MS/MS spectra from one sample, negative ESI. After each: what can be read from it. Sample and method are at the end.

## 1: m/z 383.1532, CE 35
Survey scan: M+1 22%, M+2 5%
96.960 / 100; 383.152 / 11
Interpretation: Ion C19H27O6S-, likely [M-H]- of C19H28O6S; structure open. tR 8.2 min.
Ranked candidates for C19H28O6S [M-H]-: 3beta-sulfooxy-16alpha-hydroxy-androst-5-en-17-one, CC12CCC3C(CC=C4CC(OS(=O)(=O)O)CCC43C)C1CC(O)C2=O: 0.41; CC12CCC3C(C(O)C=C4CC(OS(=O)(=O)O)CCC43C)C1CCC2=O: 0.04; CC12CCC3C(CC=C4CC(O)CCC43C)C1CC(OS(=O)(=O)O)C2=O: 0.03; not listed: 0.52
Annotated peaks: 96.960: HO4S-; 383.152: C19H27O6S- precursor

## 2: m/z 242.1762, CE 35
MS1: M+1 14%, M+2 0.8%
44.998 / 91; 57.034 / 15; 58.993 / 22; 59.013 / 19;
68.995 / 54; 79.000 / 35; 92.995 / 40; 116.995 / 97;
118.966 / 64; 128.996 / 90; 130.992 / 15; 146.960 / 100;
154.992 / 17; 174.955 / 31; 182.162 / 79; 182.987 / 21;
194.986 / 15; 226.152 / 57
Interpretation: The ion is C13H24NO3-. This scan alone may not settle the call. Much of the strong signal is not assigned to this ion. tR 8.2 min.

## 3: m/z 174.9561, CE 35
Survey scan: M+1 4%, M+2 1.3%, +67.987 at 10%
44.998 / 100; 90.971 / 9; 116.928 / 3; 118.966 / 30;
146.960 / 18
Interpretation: Likely inorganic or metal-containing ion. tR 8.2 min.

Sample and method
Source: Homo sapiens
Mass spectrometer: Thermo Orbitrap Fusion Lumos Tribrid
Time: day 28 after CAR T infusion
Material: bone marrow serum
Treatment: CD19 CAR T cell therapy
Method: reversed-phase negative
Clinical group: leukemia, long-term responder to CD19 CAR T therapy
Sample: sample source: Bone marrow serum
Project: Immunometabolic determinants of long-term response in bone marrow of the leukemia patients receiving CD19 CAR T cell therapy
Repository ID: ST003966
